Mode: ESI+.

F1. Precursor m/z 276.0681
(100.011,8); (128.054,7); (130.065,11) C9H8N+; (146.060,43) C9H8NO+; (159.115,8); (174.055,13) C10H8NO2+; (175.064,23); (186.054,11) C11H8NO2+ loss of C3H6OS; (187.062,8); (189.026,6); (217.012,7); (219.034,17) C11H9NO2S+•; (228.065,6) C13H10NO3+ loss of CH4S; (230.021,7); (232.042,29) C12H10NO2S+ loss of C2H4O; (245.046,11); (258.093,8); (260.039,6); (261.047,100) C13H11NO3S+•; (262.050,9); (263.053,11); (276.067,68) precursor
Call: Likely formula C14H13NO3S ([M+H]+, ion C14H14NO3S+). tR 14.8 min.

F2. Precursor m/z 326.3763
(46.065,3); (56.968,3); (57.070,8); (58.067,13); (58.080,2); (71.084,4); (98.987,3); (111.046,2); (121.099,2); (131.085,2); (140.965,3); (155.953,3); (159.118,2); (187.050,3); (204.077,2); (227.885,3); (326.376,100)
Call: Ion formula C22H48N+; adduct and structure open. tR 18.0 min.

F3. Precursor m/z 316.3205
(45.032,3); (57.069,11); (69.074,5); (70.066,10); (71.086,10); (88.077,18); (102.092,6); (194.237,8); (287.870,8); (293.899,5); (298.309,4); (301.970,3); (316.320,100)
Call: Ion formula probably C19H42NO2+. This scan alone may not settle the call. tR 14.9 min.

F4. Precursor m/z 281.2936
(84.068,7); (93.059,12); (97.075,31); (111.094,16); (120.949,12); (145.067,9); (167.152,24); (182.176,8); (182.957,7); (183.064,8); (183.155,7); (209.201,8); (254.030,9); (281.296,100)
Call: Ion formula C18H37N2+; adduct and structure open. This scan alone may not settle the call. tR 15.9 min.

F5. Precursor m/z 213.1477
(54.949,12); (55.054,39) C4H7+; (57.069,17) C4H9+; (58.074,12); (62.039,13); (77.038,22) C6H5+; (79.059,11); (91.055,41) C7H7+; (93.069,21) C7H9+; (107.087,13); (111.044,100) C6H7O2+; (113.061,12); (125.058,53); (127.078,12); (133.066,11) C9H9O+ loss of C3H12O2; (135.082,13); (135.117,51) C10H15+ loss of C2H6O3; (135.148,12); (139.077,19); (145.102,16); (181.126,31); (195.138,24) C12H19O2+ loss of H2O
Call: Ion formula C12H21O3+; adduct and structure open. This scan alone may not settle the call. tR 16.7 min.
Possible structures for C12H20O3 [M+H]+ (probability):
  0.23 Dihydrojasmonic Acid, CCCCCC1C(=O)CCC1CC(=O)O
  0.03 3-hexan-2-yl-4-(methoxymethyl)-2H-furan-5-one, CCCCC(C)C1=C(COC)C(=O)OC1
  0.74 other

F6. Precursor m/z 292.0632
(128.049,9) C9H6N+; (129.005,10) C4H3NO4+•; (129.056,10); (130.063,21); (131.070,12); (139.053,8) C11H7+; (146.059,14) C9H8NO+; (147.044,15) C9H7O2+; (147.063,11); (156.045,10); (157.052,8); (174.053,31) C10H8NO2+; (185.049,37) C8H11NO2S+•; (187.059,10); (188.071,9) C11H10NO2+; (218.027,100) C11H8NO2S+ loss of C3H6O2; (219.032,25); (220.032,9); (229.030,11) C13H9O2S+ loss of CH5NO2; (232.037,12); (236.019,11); (292.061,42) precursor
Call: Likely formula C14H13NO4S ([M+H]+, ion C14H14NO4S+). This scan alone may not settle the call. tR 14.8 min.
Possible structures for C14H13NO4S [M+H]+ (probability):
  0.35 COC(=O)CSc1nc2cc3c(cc2cc1C)OCO3
  0.65 other

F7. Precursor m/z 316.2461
(46.050,6); (57.070,6) C4H9+; (63.030,8); (69.033,8) C4H5O+; (71.083,6); (72.045,7) C3H6NO+; (88.073,9); (106.087,14) C4H12NO2+; (116.071,100) C5H10NO2+; (116.098,7); (117.074,17); (123.975,4); (134.080,26) C5H12NO3+; (134.100,5); (135.092,6); (135.112,4); (185.142,6); (228.202,8); (288.875,7)
Call: Ion formula C17H34NO4+; adduct and structure open. This scan alone may not settle the call. tR 18.8 min.

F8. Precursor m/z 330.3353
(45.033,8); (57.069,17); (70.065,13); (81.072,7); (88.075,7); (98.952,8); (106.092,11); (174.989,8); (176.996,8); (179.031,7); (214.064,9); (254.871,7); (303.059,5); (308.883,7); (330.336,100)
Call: Ion formula probably C20H44NO2+. tR 15.8 min.

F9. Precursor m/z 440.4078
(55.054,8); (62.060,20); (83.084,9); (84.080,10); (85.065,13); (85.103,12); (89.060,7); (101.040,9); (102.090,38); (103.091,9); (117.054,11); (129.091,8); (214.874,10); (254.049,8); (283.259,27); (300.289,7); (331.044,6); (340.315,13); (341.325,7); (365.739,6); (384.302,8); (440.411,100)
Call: Ion formula probably C27H54NO3+. tR 17.8 min.

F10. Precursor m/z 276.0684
(115.054,10) C9H7+; (144.080,12) C10H10N+; (146.059,30) C9H8NO+; (147.030,12) C8H5NO2+•; (147.069,10); (151.008,9); (162.035,9); (174.055,21) C10H8NO2+; (175.062,16) C10H9NO2+•; (190.034,13); (191.039,25) C10H9NOS+•; (192.044,9); (202.032,9) C11H8NOS+ loss of C3H6O2; (203.064,8); (204.012,15) C10H6NO2S+ loss of C4H8O; (217.019,14) C11H7NO2S+•; (219.031,26); (232.042,59) C12H10NO2S+ loss of C2H4O; (244.040,17) C13H10NO2S+ loss of CH4O; (261.045,100) C13H11NO3S+•; (262.045,13); (276.068,75) precursor
Call: Ion formula probably C14H14NO3S+. tR 14.8 min.

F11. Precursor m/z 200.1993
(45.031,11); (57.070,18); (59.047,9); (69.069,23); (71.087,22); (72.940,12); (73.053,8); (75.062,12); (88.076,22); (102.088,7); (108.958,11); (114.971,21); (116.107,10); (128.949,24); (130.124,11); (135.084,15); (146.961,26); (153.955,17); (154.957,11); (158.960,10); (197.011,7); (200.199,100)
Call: Likely formula C12H25NO ([M+H]+, ion C12H26NO+). tR 17.7 min.

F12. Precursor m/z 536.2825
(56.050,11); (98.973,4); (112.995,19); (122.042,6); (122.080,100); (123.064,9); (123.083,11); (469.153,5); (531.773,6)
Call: By mass alone: 122.080 C4H12NO3+, 56.050 C3H6N+. No formula scored well. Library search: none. tR 16.2 min.

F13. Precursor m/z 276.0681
(81.074,8); (104.051,9); (115.054,10) C9H7+; (115.075,11); (131.053,9); (145.066,8) C10H9O+; (146.059,32) C9H8NO+; (147.092,13); (150.084,16); (155.057,14) C7H9NO3+•; (161.041,9) C10H9S+; (173.030,8); (174.052,8); (175.088,9); (190.064,9) C14H8N+ loss of H6O3S; (191.041,25); (192.047,8); (193.030,9) C10H9O2S+ loss of C4H5NO; (219.036,9); (232.041,60) C12H10NO2S+ loss of C2H4O; (261.045,100) C13H11NO3S+•; (276.067,62) precursor
Call: Ion formula probably C14H14NO3S+. tR 14.7 min.

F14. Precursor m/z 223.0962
(65.037,6) C5H5+; (91.056,7); (95.062,8); (96.939,5); (104.982,7); (121.038,11); (124.967,7); (149.022,100) C8H5O3+ loss of C4H10O; (150.042,7); (155.972,14); (169.938,7); (177.054,10) C10H9O3+ loss of C2H6O; (198.976,9)
Call: Likely Diethyl phthalate, CCOC(=O)c1ccccc1C(=O)OCC (C12H14O4, [M+H]+). Likely class: Benzene and substituted derivatives. This scan alone may not settle the call. tR 14.4 min.
Possible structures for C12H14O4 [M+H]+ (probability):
  0.80 Diethyl phthalate, CCOC(=O)c1ccccc1C(=O)OCC
  0.20 other

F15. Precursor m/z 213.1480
(55.053,18) C4H7+; (56.072,8); (69.043,11); (73.086,8); (79.054,14) C6H7+; (85.065,9) C5H9O+; (91.053,26) C7H7+; (93.070,34) C7H9+; (107.086,18) C8H11+; (109.063,14); (111.044,100) C6H7O2+; (125.059,75) C7H9O2+ loss of C5H12O; (135.114,14); (137.133,19) C10H17+ loss of C2H4O3; (139.079,11); (145.983,9); (148.091,8); (163.113,16); (164.117,11); (168.965,10); (181.122,26) C11H17O2+ loss of CH4O; (195.139,8) C12H19O2+ loss of H2O
Call: Likely formula C12H20O3 ([M+H]+, ion C12H21O3+). tR 16.7 min.

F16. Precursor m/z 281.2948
(84.068,37); (85.070,8); (91.057,8); (97.076,48) C5H9N2+; (98.083,10); (111.090,4); (135.006,7); (181.172,8); (182.168,4); (195.183,7); (227.954,5); (241.886,8); (246.128,6); (251.246,6) C16H31N2+ loss of C2H6; (281.295,100) precursor
Call: Ion formula probably C18H37N2+. This scan alone may not settle the call. tR 15.9 min.

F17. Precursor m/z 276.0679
(130.040,7); (130.066,7) C9H8N+; (146.060,9) C9H8NO+; (147.065,20); (158.059,18) C10H8NO+; (159.025,10); (162.051,6); (170.061,7); (174.034,13); (175.059,13); (186.054,17) C11H8NO2+ loss of C3H6OS; (191.039,10); (216.068,12); (217.020,8); (219.033,19) C11H9NO2S+•; (232.040,27); (233.046,12); (259.032,7); (261.045,100) C13H11NO3S+•; (262.048,19); (263.043,12); (276.068,78) precursor
Call: Ion formula probably C14H14NO3S+. tR 14.8 min.

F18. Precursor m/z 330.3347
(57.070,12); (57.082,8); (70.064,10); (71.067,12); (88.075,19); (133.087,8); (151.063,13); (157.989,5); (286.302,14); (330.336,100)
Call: Ion formula probably C20H44NO2+. tR 15.8 min.

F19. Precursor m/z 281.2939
(79.054,13) C6H7+; (84.068,38); (93.070,9) C7H9+; (97.076,59) C5H9N2+; (97.091,10); (109.943,14); (128.944,9); (139.121,12) C8H15N2+; (153.140,7); (203.938,8); (276.874,7); (281.294,100) precursor
Call: Ion formula probably C18H37N2+. tR 15.9 min.
Possible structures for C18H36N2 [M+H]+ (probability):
  0.42 2-pentadecyl-4,5-dihydro-1H-imidazole, CCCCCCCCCCCCCCCC1=NCCN1
  0.58 other

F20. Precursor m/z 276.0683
(53.960,7); (130.067,6); (146.023,8); (146.061,30); (159.067,7); (160.834,8); (171.048,8) C8H11O2S+; (174.055,35) C10H8NO2+; (175.061,17); (176.069,10) C10H10NO2+ loss of C4H4OS; (186.054,26) C11H8NO2+ loss of C3H6OS; (191.040,33) C10H9NOS+•; (202.039,6); (204.013,9); (217.023,10); (219.034,16) C11H9NO2S+•; (228.064,9) C13H10NO3+ loss of CH4S; (232.042,16) C12H10NO2S+ loss of C2H4O; (244.042,9) C13H10NO2S+ loss of CH4O; (261.044,100) C13H11NO3S+•; (262.046,8); (276.070,67) precursor
Call: Ion formula probably C14H14NO3S+. tR 14.8 min.

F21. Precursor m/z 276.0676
(130.067,15); (145.050,9); (146.059,33) C9H8NO+; (147.069,12); (157.186,8); (158.036,7); (160.082,8); (174.054,35) C10H8NO2+; (185.044,8); (186.055,13) C11H8NO2+ loss of C3H6OS; (191.040,20) C10H9NOS+•; (192.048,9) C10H10NOS+ loss of C4H4O2; (200.070,11) C12H10NO2+ loss of C2H4OS; (217.015,18); (219.033,21) C11H9NO2S+•; (220.043,13) C11H10NO2S+ loss of C3H4O; (228.064,11) C13H10NO3+ loss of CH4S; (229.073,8); (232.045,10); (261.045,100) C13H11NO3S+•; (262.048,17); (276.068,57) precursor
Call: Ion formula probably C14H14NO3S+. tR 14.8 min.

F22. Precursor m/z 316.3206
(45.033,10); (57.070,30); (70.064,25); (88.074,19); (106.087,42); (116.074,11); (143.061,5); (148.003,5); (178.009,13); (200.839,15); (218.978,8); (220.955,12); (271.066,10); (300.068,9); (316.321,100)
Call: Ion formula C19H42NO2+; adduct and structure open. This scan alone may not settle the call. tR 14.7 min.

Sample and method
Source: Nepenthes x ventrata
Mass spectrometer: Bruker Daltonics maXis series
Run details: treatment: untreated (no prey); time: 72 h; material: pitcher tissue; extract: polar (methanol buffer); method: concentrated injection, positive mode
Data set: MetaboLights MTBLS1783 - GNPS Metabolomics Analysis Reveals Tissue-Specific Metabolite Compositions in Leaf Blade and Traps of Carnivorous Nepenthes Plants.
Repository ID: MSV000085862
